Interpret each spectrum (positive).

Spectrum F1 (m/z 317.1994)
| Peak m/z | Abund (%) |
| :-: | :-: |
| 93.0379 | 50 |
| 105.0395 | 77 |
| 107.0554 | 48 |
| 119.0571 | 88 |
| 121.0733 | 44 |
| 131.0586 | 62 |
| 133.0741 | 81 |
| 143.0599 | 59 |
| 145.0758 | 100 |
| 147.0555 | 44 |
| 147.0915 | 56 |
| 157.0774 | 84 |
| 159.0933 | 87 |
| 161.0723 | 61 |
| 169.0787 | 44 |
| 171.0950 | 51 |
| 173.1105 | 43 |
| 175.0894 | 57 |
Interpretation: Fragments with one fitting formula: 143.0599 C9H7N2+. No formula scored well. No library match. It comes off at 252 s.

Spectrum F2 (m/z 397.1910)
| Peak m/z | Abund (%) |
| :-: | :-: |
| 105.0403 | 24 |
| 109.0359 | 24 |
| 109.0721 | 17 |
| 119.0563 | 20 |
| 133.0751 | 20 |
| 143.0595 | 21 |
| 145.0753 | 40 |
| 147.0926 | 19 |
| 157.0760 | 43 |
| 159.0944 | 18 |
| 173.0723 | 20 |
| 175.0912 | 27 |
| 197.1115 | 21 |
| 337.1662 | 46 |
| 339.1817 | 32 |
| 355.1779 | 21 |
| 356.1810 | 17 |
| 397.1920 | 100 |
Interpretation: No formula scored well. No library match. It comes off at 252 s.

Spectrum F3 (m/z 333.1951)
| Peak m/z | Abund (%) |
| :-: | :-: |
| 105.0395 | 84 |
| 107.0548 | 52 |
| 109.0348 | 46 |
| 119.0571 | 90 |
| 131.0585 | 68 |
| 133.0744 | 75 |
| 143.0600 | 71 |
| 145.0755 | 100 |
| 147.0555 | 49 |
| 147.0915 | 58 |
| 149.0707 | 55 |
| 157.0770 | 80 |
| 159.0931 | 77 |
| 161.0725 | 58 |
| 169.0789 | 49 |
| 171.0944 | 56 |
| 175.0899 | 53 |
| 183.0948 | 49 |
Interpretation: Fragments with one fitting formula: 143.0600 C9H7N2+. No formula scored well. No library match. It comes off at 252 s.

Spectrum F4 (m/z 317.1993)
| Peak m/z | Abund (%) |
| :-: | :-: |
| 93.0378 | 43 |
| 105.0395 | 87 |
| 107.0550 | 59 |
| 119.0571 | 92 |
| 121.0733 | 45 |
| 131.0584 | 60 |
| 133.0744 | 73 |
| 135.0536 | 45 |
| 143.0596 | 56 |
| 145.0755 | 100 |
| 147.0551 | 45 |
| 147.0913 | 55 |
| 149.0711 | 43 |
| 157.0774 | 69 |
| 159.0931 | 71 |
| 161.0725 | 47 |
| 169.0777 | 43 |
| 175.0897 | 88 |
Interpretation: No formula scored well. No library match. It comes off at 253 s.

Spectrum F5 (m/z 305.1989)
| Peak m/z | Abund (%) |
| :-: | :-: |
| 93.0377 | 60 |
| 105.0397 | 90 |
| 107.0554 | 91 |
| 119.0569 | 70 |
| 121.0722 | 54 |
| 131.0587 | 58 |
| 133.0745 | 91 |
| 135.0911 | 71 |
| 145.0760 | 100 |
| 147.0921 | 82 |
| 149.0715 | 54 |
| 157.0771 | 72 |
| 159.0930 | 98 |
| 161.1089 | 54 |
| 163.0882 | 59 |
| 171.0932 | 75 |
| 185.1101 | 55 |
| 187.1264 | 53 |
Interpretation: Fragments with one fitting formula: 135.0911 C8H11N2+. No formula scored well. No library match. It comes off at 253 s.

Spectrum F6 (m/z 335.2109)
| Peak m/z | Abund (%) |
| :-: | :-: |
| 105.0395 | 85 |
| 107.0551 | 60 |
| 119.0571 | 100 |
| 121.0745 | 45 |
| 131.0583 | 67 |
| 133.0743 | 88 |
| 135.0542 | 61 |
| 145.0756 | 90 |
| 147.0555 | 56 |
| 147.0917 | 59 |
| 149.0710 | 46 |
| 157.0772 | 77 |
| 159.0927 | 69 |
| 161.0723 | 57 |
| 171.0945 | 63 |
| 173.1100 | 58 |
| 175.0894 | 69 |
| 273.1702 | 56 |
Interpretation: No formula scored well. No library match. It comes off at 254 s.

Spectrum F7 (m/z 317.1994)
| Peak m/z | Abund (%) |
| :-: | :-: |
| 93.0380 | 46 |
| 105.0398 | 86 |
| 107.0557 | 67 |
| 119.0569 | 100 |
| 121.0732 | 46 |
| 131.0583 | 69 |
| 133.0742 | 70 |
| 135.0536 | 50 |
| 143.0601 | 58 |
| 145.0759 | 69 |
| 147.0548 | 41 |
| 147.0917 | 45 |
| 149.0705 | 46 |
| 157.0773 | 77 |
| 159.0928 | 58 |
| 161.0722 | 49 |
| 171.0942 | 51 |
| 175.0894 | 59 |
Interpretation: Fragments with one fitting formula: 143.0601 C9H7N2+. No formula scored well. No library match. It comes off at 254 s.

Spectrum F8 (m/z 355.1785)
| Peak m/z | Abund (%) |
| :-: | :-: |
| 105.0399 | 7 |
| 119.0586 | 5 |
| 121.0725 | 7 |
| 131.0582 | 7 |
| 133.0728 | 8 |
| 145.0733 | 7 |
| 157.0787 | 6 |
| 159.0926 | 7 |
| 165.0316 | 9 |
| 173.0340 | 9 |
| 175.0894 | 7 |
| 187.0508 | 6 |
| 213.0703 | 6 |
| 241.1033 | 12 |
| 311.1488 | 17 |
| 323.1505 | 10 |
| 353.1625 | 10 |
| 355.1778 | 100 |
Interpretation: Mass differences fit CH4O to 323.1505. No formula scored well. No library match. It comes off at 255 s.

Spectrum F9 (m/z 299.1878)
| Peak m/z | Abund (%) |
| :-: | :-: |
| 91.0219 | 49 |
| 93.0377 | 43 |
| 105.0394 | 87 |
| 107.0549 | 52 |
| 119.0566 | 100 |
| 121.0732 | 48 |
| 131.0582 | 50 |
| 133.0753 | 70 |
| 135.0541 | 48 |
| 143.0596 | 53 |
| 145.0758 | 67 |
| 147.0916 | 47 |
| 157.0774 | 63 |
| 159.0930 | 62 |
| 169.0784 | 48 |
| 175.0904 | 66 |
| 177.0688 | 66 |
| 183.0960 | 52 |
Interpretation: No formula scored well. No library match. It comes off at 255 s.

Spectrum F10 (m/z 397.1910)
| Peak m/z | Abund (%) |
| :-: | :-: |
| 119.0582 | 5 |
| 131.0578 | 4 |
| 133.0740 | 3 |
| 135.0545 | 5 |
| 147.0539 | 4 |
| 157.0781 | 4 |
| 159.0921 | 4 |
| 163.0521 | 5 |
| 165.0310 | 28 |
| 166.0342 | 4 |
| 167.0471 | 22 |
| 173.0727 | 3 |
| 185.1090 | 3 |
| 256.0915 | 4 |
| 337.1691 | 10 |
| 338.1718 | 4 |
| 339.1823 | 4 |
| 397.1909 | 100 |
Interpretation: Mass differences fit C2H4O2 to 337.1691. No formula scored well. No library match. It comes off at 255 s.

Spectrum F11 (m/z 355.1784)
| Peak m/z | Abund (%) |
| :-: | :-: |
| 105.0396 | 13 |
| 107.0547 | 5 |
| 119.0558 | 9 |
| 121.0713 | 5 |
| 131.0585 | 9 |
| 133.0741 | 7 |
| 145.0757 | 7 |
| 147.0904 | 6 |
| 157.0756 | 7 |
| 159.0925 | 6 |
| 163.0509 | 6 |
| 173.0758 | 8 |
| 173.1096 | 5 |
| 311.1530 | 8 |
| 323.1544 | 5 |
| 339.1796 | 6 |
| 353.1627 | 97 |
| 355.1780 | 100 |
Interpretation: Formula candidates: C17H28N2O4P+ (score 0.15, explains 39%). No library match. It comes off at 257 s.

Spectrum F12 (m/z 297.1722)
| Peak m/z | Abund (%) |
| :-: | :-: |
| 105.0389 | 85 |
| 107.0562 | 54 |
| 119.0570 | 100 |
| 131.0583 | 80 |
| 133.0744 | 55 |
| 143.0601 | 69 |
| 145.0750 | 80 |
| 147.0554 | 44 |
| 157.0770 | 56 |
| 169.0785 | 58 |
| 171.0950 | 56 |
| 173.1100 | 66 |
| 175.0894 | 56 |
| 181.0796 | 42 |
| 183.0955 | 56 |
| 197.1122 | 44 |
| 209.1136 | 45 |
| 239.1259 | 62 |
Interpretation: Fragments with one fitting formula: 143.0601 C9H7N2+. No formula scored well. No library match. It comes off at 260 s.

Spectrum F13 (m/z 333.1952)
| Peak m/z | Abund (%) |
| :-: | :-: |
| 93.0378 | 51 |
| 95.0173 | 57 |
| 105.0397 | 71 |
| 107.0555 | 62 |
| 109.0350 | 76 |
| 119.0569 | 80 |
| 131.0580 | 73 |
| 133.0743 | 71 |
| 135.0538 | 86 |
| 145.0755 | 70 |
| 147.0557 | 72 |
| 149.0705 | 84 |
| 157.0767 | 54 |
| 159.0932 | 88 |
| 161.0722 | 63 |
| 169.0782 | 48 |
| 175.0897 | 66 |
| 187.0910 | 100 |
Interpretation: No formula scored well. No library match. It comes off at 261 s.

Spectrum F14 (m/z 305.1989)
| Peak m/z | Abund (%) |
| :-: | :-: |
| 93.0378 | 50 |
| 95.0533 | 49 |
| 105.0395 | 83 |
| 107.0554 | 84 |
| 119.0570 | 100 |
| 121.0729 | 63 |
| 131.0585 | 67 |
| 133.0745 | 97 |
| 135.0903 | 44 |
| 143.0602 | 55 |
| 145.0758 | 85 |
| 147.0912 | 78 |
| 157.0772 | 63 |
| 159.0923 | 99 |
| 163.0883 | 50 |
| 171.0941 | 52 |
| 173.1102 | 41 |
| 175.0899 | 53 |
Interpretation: Fragments with one fitting formula: 143.0602 C9H7N2+. No formula scored well. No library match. It comes off at 262 s.

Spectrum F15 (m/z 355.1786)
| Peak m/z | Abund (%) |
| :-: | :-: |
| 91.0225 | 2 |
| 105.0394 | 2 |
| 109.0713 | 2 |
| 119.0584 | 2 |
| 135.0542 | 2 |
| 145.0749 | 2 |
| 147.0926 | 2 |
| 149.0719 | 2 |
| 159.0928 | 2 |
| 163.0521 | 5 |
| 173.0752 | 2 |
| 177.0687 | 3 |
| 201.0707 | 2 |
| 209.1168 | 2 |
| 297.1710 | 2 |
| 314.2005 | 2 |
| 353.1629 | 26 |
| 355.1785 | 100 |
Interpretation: Formula candidates: C17H28N2O4P+ (score 0.65, explains 39%). Top candidate: [M+H]+ of C17H27N2O4P. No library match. It comes off at 262 s.

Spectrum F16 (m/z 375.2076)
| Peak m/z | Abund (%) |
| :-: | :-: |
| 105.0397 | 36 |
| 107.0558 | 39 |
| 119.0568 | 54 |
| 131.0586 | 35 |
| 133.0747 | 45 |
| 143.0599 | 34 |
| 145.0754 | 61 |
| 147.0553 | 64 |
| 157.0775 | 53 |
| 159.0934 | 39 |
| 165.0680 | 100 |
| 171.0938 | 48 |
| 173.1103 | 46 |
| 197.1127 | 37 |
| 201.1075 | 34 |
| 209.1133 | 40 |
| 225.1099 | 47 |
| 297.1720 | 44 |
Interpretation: Fragments with one fitting formula: 143.0599 C9H7N2+. No formula scored well. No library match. It comes off at 263 s.

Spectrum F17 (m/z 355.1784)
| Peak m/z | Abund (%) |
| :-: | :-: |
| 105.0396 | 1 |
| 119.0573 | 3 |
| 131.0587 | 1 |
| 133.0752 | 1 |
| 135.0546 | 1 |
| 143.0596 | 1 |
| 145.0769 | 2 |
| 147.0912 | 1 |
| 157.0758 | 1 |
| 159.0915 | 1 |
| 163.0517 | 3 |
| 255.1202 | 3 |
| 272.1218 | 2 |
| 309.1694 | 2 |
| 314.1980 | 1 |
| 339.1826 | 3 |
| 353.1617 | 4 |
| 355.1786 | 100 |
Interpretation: No formula scored well. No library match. It comes off at 264 s.

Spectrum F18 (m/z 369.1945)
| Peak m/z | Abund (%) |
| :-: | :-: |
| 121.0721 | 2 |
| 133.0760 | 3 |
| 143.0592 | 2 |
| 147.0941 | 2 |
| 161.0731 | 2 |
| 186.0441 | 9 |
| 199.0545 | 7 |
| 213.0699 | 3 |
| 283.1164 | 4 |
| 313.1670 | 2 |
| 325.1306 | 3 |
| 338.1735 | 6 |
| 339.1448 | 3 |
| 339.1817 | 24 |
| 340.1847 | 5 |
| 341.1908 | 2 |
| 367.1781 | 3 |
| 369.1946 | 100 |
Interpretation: No formula scored well. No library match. It comes off at 265 s.

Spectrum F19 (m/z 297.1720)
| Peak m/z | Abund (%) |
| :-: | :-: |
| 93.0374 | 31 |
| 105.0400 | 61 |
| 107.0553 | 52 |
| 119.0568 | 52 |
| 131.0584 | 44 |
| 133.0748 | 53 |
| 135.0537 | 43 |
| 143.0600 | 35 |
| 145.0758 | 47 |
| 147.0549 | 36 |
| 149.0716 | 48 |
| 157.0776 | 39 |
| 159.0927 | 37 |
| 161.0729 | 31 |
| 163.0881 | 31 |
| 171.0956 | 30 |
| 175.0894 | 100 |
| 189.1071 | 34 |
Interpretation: Fragments with one fitting formula: 143.0600 C9H7N2+. No formula scored well. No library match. It comes off at 265 s.

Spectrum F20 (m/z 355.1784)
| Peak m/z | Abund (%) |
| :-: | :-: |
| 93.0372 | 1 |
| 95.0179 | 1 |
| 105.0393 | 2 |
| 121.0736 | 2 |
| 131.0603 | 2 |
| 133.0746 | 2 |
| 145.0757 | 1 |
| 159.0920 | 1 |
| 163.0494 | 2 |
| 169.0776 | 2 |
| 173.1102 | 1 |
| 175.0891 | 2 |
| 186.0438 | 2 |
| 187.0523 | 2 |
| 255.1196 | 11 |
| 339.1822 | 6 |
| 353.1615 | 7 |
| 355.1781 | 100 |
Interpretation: No formula scored well. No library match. It comes off at 266 s.

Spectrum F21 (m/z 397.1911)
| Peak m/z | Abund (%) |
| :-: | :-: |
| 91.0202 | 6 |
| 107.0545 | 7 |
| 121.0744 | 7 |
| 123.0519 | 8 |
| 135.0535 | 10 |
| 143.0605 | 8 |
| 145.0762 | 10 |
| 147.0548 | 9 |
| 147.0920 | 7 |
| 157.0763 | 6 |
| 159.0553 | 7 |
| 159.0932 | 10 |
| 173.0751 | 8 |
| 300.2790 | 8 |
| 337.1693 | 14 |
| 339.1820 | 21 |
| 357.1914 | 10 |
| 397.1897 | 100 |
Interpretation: Mass differences fit C2H4O2 to 337.1693. Fragments with one fitting formula: 143.0605 C9H7N2+. No formula scored well. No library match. It comes off at 267 s.

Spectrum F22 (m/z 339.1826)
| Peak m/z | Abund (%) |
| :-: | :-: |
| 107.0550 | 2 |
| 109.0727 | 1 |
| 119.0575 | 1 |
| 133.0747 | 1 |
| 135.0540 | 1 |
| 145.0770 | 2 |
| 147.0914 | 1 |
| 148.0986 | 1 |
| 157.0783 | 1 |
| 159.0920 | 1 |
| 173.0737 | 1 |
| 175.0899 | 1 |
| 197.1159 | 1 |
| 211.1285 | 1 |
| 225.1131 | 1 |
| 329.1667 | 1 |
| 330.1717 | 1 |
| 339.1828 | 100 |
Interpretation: Tentative composition C19H23N4O2+. A better scan would help confirm this. It comes off at 271 s.

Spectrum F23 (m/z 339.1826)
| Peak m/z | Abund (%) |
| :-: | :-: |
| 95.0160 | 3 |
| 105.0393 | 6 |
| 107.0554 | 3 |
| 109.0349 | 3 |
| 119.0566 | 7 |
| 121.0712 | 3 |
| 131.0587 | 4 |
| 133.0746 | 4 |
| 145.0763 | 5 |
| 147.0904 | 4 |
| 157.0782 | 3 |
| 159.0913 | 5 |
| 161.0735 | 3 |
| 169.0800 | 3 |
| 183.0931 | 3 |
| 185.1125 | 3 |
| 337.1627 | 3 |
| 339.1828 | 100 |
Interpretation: Tentative composition C19H23N4O2+. A better scan would help confirm this. It comes off at 273 s.

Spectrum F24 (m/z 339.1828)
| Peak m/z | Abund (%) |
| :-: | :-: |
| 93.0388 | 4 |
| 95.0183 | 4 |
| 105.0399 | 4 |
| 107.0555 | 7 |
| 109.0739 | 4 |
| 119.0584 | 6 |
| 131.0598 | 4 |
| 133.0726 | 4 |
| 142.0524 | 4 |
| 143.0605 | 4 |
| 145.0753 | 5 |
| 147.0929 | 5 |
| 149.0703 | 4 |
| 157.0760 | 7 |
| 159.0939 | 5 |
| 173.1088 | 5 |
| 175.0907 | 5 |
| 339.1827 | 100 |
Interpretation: Tentative composition C19H23N4O2+. A better scan would help confirm this. It comes off at 274 s.

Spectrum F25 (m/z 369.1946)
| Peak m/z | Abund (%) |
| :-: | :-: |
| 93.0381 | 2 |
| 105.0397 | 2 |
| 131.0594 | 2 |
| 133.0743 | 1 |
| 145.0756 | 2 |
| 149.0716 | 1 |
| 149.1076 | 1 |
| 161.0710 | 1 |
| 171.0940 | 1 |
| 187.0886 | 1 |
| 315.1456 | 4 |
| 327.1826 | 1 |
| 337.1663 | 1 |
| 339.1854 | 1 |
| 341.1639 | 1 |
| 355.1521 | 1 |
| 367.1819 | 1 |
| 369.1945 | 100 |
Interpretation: Mass differences fit C2H2O to 327.1826. Fragments with one fitting formula: 149.1076 C9H13N2+. No formula scored well. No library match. It comes off at 277 s.

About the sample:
Species: Sarcophyton glaucum
Acquired on: maXis
Sample metadata: extract: dichloromethane-methanol (1:1); method: C18 reverse phase, ESI positive, maXis; genotype: clade D; latitude and longitude as deposited: 7.54 N, 134.47 E; material: soft coral tissue, dried
Study: Sarcophyton coral samples from Palau
Tags: coral
Accession: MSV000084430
